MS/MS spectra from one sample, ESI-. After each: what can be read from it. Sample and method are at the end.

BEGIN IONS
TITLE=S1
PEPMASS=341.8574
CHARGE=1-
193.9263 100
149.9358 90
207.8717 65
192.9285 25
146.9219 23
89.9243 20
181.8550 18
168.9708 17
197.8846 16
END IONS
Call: Likely inorganic or metal-containing ion. Observed at 38.8 min. Energy setting: 21.5.

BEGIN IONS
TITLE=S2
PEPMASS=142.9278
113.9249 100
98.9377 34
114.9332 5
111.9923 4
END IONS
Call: Likely inorganic or metal-containing ion. This scan alone may not settle the call. Observed at 38.8 min. Energy setting: 21.5.

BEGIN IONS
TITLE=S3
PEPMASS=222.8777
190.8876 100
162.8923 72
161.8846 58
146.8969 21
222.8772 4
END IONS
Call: Likely inorganic or metal-containing ion. Observed at 38.8 min. Energy setting: 21.5.

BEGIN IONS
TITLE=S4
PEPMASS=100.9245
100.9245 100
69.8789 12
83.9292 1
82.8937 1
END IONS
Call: Likely inorganic or metal-containing ion. This scan alone may not settle the call. The spectrum may be mixed. Observed at 38.8 min. Energy setting: 21.5.

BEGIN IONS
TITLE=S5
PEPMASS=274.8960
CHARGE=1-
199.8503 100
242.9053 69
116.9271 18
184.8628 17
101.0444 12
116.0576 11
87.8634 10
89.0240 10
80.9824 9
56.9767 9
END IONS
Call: Likely inorganic or metal-containing ion. Observed at 38.8 min. Energy setting: 21.5.

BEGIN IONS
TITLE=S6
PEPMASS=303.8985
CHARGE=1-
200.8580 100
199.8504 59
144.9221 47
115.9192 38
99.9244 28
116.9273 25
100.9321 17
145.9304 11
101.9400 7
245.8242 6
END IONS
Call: Likely inorganic or metal-containing ion. Observed at 38.8 min. Energy setting: 21.5.

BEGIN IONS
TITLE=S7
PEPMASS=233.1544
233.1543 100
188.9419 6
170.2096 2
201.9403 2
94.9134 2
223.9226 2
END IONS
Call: Likely inorganic or metal-containing ion. This scan alone may not settle the call. Observed at 38.8 min. Energy setting: 21.5.

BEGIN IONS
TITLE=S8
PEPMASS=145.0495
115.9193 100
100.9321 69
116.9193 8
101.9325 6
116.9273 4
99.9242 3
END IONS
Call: Likely inorganic or metal-containing ion. The spectrum may be mixed. Observed at 38.8 min. Energy setting: 21.5.

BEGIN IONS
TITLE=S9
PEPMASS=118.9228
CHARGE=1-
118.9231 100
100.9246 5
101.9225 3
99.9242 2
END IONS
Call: Likely inorganic or metal-containing ion. The spectrum may be mixed. Observed at 38.8 min. Energy setting: 21.5.

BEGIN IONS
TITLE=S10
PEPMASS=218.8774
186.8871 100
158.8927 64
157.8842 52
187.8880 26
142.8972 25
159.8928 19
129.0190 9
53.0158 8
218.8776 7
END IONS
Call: Likely inorganic or metal-containing ion. Observed at 38.8 min. Energy setting: 21.5.

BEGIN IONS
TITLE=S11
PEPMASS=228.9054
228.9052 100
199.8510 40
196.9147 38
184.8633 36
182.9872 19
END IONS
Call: Likely inorganic or metal-containing ion. The spectrum may be mixed. Observed at 38.8 min. Energy setting: 21.5.

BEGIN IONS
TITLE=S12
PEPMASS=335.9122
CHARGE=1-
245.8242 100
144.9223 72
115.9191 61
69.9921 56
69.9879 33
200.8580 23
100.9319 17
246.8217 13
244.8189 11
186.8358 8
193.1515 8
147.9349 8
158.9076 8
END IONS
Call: Likely inorganic or metal-containing ion. Observed at 38.9 min. Energy setting: 21.5.

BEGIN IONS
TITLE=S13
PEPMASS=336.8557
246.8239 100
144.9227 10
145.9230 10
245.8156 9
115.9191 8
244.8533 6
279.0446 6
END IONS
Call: Likely inorganic or metal-containing ion. This scan alone may not settle the call. Observed at 38.9 min. Energy setting: 21.5.

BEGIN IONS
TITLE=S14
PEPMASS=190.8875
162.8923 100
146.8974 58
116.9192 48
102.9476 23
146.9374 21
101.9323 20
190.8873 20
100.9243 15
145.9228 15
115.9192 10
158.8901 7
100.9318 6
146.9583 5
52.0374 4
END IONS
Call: Likely inorganic or metal-containing ion. The spectrum may be mixed. Observed at 38.9 min. Energy setting: 21.5.

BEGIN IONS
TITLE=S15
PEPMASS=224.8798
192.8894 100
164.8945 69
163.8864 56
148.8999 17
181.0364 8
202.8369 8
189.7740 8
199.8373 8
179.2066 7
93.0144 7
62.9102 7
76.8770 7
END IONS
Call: Likely inorganic or metal-containing ion. Observed at 38.9 min. Energy setting: 21.5.

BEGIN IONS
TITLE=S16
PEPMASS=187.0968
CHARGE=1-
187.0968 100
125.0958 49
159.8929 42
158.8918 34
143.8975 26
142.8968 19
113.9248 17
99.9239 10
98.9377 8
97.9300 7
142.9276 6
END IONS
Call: Likely inorganic or metal-containing ion. This scan alone may not settle the call. Observed at 38.9 min. Energy setting: 21.5.

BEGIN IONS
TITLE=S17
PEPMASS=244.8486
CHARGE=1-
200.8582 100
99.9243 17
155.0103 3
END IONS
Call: Likely inorganic or metal-containing ion. This scan alone may not settle the call. Observed at 38.9 min. Energy setting: 21.5.

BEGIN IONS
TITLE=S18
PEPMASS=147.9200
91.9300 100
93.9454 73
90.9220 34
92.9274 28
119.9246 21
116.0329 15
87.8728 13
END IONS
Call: Likely inorganic or metal-containing ion. Observed at 38.9 min. Energy setting: 21.5.

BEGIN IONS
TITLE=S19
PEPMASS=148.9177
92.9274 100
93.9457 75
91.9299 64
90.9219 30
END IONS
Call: Likely inorganic or metal-containing ion. Observed at 38.9 min. Energy setting: 21.5.

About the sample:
Organism: Solanum lycopersicum
MS platform: Thermo Q Exactive Plus Orbitrap
Study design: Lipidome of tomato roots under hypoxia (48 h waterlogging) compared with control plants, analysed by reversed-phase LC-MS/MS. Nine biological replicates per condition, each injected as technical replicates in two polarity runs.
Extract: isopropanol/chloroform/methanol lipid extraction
Method: C30 reversed phase, negative mode
Treatment: hypoxia (48 h waterlogging)
Material: roots
Strain: Moneymaker
Project: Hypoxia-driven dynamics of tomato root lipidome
